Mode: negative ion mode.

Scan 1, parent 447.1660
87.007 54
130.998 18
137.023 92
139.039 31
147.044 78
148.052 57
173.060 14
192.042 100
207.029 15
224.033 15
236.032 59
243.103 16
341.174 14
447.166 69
Unknown. Energy setting: 27.5.

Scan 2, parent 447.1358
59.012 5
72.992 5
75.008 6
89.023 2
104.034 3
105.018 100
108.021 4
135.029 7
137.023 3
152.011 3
Candidate ion formulas, none certain: C16H23N4O11- (score 0.24, explains 90%). Energy setting: 27.5.

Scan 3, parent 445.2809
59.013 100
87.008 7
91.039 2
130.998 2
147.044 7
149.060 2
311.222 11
Candidate ion formulas, none certain: C24H37N4O4- (score 0.09, explains 85%). Energy setting: 27.5.

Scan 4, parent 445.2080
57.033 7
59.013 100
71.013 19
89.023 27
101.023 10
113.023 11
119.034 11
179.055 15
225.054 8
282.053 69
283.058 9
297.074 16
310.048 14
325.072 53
The ion is C21H33O10-. Energy setting: 27.5.

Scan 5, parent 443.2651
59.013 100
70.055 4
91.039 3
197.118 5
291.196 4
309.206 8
Tentative composition C23H39O8-. The call may need more than this one scan. Energy setting: 27.5.

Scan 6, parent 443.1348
59.013 5
199.039 4 C12H7O3-
227.035 15 C13H7O4-
243.030 33 C13H7O5-
271.025 53
271.097 6 C16H15O4- loss of C7H8O5
272.028 4
285.041 3
299.020 100
300.023 9
313.035 6 C16H9O7- loss of C7H14O2
314.043 61 C16H10O7-•
315.046 6
443.135 78 C23H23O9- precursor
Ion C23H23O9-, likely [M-H]- of C23H24O9; structure open. Energy setting: 27.5.

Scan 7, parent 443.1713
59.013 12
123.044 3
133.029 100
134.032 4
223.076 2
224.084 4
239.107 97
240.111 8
Unassigned. Energy setting: 27.5.

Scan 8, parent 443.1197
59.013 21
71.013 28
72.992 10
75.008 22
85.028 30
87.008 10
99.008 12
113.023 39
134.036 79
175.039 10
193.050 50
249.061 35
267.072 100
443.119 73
Candidate ion formulas, none certain: C20H19N4O8- (score 0.23, explains 91%). Energy setting: 27.5.

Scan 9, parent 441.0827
111.008 5
161.024 10 C9H5O3-
177.019 30 C9H5O4-
190.027 8
273.040 5 C14H9O6- loss of C8H8O4
309.041 5 C17H9O6- loss of C5H8O4
322.048 5
323.056 9 C18H11O6- loss of C4H6O4
350.043 9
365.066 11 C20H13O7- loss of C2H4O3
382.068 7
397.093 100 C21H17O8- loss of CO2
398.096 13
441.082 13 C22H17O10- precursor
Tentative composition C22H17O10-. Energy setting: 27.5.

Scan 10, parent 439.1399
59.013 3
295.025 3
312.027 3
323.020 6
337.035 3
342.073 8 C18H14O7-•
353.103 4 C20H17O6- loss of C4H6O2
381.099 22 C21H17O7- loss of C3H6O
395.114 5 C22H19O7- loss of C2H4O
409.093 37 C22H17O8- loss of C2H6
410.096 5
411.145 4 C23H23O7- loss of CO
424.116 6 C23H20O8-•
439.140 100 C24H23O8- precursor
Ion C24H23O8-, likely [M-H]- of C24H24O8; structure open. Energy setting: 27.5.

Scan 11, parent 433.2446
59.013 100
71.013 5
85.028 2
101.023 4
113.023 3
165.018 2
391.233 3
Candidate ion formulas, none certain: C22H33N4O5- (score 0.11, explains 82%). Energy setting: 27.5.

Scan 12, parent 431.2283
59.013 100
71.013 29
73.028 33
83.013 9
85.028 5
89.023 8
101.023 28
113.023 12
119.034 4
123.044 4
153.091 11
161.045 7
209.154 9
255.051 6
Tentative composition C21H35O9-. The call may need more than this one scan. Energy setting: 27.5.

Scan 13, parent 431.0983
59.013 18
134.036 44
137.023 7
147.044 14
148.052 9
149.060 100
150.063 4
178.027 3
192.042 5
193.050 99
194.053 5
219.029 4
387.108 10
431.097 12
No confident match or formula. Energy setting: 27.5.

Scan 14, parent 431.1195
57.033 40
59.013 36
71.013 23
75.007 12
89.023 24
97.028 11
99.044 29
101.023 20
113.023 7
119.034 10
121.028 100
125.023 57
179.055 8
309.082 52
The ion is C18H23O12-. Energy setting: 27.5.

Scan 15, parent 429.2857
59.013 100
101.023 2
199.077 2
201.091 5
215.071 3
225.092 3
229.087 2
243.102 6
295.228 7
Ion C23H41O7-, likely [M-H]- of C23H42O7; structure open. Energy setting: 27.5.

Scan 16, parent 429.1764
59.013 12
71.013 7
87.008 10
113.024 7 C5H5O3-
123.081 19 C8H11O-
147.029 11 C5H7O5-
171.117 20 C13H15-
189.128 7 C13H17O-
201.128 8 C14H17O-
237.149 27 C14H21O3- loss of C6H8O7
267.070 13
281.139 100 C15H21O5- loss of C5H8O5
282.142 8
429.176 49 C20H29O10- precursor
Tentative composition C20H29O10-. Energy setting: 27.5.

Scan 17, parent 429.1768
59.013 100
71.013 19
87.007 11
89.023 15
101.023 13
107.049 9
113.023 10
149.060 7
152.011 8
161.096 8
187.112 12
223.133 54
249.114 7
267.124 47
Losses from the precursor: C6H10O5 to 267.124. Energy setting: 27.5.

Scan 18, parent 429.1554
59.013 23
71.013 47
197.060 13 C13H9O2-
215.107 24 C14H15O2-
243.102 19 C15H15O3- loss of C8H10O5
251.108 19 C17H15O2- loss of C6H10O6
269.118 38 C17H17O3- loss of C6H8O5
269.155 12 C18H21O2- loss of C5H4O6
283.134 14 C18H19O3- loss of C5H6O5
297.150 16 C19H21O3- loss of C4H4O5
323.165 27 C21H23O3- loss of C2H2O5
341.176 40 C21H25O4- loss of C2O4
385.166 100 C22H25O6- loss of CO2
386.168 13
Tentative composition C23H25O8-. Energy setting: 27.5.

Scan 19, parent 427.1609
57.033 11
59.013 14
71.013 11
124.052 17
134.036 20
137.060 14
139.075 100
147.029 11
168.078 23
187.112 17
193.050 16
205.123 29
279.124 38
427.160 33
Low-mass fragments fit 124.052 C5H6N3O-. Energy setting: 27.5.

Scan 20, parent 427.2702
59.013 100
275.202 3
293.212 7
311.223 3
Candidate ion formulas, none certain: C24H35N4O3- (score 0.09, explains 94%). Energy setting: 27.5.

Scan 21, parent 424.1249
59.012 66
72.992 24
98.024 17
146.036 23 C9H6O2-•
147.044 24 C9H7O2-
150.031 17 C8H6O3-•
155.034 16
156.045 18 C10H6NO-
173.047 100
174.055 18
188.071 43 C11H10NO2-
191.056 57 C7H11O6-
232.061 40 C12H10NO4- loss of C7H12O6
250.072 98 C12H12NO5- loss of C7H10O5
The ion is C19H22NO10-. Energy setting: 27.5.

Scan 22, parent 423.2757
59.012 2
165.128 7 C11H17O-
183.138 100 C11H19O2-
184.142 6
195.138 14 C12H19O2-
213.149 14 C12H21O3-
227.129 6 C12H19O4- loss of C12H20O2
255.233 4 C16H31O2- loss of C8H8O4
361.275 10 C23H37O3- loss of CH2O3
423.276 34 C24H39O6- precursor
Ion C24H39O6-, likely [M-H]- of C24H40O6; structure open. Energy setting: 27.5.

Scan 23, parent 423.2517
78.958 12
110.984 9
167.011 11 C4H8O5P-
185.021 2
255.233 100 C16H31O2- loss of C4H9O5P
256.236 10
423.252 18 C20H40O7P- precursor
[M-H]- of C20H41O7P; a weak lead is CCCCCCCCCCCCCCCC(=O)OCC(O)COP(=O)(O)OC or something close to it. Likely class: Glycerophospholipids. Energy setting: 27.5.
Candidates for C20H41O7P [M-H]-, with the chance of each: CCCCCCCCCCCCCCCC(=O)OCC(O)COP(=O)(O)OC, p=56%; CCCCCCCCCCCCCCCC(=O)OC(CO)COP(=O)(O)OC (in silico), p=4%; (2-methoxy-3-phosphonooxypropyl) hexadecanoate, CCCCCCCCCCCCCCCC(=O)OCC(COP(=O)(O)O)OC, p=4%; not listed, p=36%

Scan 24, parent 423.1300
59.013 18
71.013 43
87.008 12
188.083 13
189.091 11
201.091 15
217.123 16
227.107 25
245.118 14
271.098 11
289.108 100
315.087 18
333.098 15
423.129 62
Candidate ion formulas, none certain: C21H19N4O6- (score 0.25, explains 96%). Energy setting: 27.5.

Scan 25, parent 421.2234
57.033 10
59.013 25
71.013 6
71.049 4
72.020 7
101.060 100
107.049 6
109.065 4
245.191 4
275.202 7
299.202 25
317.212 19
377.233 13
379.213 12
Ion C23H33O7-, likely [M-H]- of C23H34O7; structure open. Energy setting: 27.5.

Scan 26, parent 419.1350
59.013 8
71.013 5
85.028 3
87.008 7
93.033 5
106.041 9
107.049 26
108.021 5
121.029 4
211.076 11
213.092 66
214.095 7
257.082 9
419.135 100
Candidate ion formulas, none certain: C22H19N4O5- (score 0.09, explains 98%). Losses from the precursor: C6H10O5 to 257.082. Low-mass fragments fit 108.021 C4H2N3O-, 106.041 C5H4N3-. Energy setting: 27.5.

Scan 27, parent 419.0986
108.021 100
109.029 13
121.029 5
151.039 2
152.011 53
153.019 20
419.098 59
Ion C20H19O10-, likely [M-H]- of C20H20O10; structure open. Energy setting: 27.5.

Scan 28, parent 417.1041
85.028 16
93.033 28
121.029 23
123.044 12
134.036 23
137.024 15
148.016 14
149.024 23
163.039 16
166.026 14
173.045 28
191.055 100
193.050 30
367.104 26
Probably not a sample metabolite as such: magnesium adduct ion, MgC16H24NO8Cl-. Energy setting: 27.5.

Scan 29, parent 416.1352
59.013 11
119.049 20 C8H7O-
191.056 16 C7H11O6-
198.055 25 C12H8NO2-
213.078 17 C13H11NO2-•
226.087 12 C14H12NO2- loss of C7H10O6
242.118 100 C15H16NO2- loss of C6H6O6
243.122 10
268.098 23 C16H14NO3- loss of C5H8O5
297.077 25 C17H13O5- loss of C4H9NO3
328.156 21 C19H22NO4- loss of C2O4
354.135 19 C20H20NO5- loss of CH2O3
398.124 46 C21H20NO7- loss of H2O
416.129 20
Tentative composition C21H22NO8-. Energy setting: 27.5.
